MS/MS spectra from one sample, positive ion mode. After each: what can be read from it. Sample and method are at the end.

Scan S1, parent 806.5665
146.9808/100 184.0738/85 [C5H15NO4P+] 379.2766/18 449.2936/14 451.3116/13 [C29H41NO3+•] 621.4798/26 [C40H63NO4+•] 623.4956/29 627.5312/13
745.4758/18 747.4951/14 [C43H72O8P+ (loss of C3H9N)] 748.4932/15 [C42H71NO8P+ (loss of C4H10)] 751.5272/13 [C43H76O8P+ (loss of C3H5N)] 804.5512/14 806.5655/36 [C46H81NO8P+ precursor]
ID: Best ion formula, uncertain: C46H81NO8P+. Class: Glycerophospholipids. (p = 0.83). It comes off at 8.4 min.

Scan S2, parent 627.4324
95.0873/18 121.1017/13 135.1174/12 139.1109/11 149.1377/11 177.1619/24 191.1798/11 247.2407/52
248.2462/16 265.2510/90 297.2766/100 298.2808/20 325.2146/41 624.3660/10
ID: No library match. No confident formula. Small ions: 135.1174 C10H15+, 121.1017 C9H13+. It comes off at 8.5 min.

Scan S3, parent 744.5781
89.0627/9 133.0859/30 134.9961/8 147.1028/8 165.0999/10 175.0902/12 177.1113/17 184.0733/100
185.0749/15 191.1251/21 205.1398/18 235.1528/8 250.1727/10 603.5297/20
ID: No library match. No confident formula. Small ions: 147.1028 C7H15O3+. It comes off at 9.0 min.

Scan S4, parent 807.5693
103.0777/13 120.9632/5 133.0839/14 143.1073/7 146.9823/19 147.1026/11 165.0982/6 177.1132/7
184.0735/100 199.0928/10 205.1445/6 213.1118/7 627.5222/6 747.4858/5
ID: Tentatively the lipid PC 38:6 (C46H80NO8P, [M+H]+). What was isolated is the M+1 isotope of that ion. (p = 0.68). It comes off at 9.3 min.

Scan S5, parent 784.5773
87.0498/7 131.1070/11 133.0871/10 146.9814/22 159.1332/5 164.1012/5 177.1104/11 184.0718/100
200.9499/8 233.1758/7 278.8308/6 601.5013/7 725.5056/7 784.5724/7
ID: Best ion formula, uncertain: C44H83NO8P+. This scan alone may not settle the call. It comes off at 10.0 min.

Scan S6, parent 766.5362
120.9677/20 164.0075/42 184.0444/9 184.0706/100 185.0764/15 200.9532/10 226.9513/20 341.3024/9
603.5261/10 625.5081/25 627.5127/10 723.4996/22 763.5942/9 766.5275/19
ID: Best ion formula, uncertain: C43H77NO8P+. It comes off at 13.2 min.

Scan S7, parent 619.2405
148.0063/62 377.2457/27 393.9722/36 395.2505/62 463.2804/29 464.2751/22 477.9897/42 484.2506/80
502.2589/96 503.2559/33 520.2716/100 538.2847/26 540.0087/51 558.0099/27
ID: Best ion formula, uncertain: C26H45NNaO10S2+. What was isolated is the M+1 isotope of that ion. (p = 0.51). It comes off at 13.4 min.

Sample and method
Organism or sample type: Mus musculus
MS platform: maXis 4G
Sample metadata: material: feces; extract: methanol-water (7:3); treatment: glycocholic acid gavage
Dataset: Bile acids gavage experiment
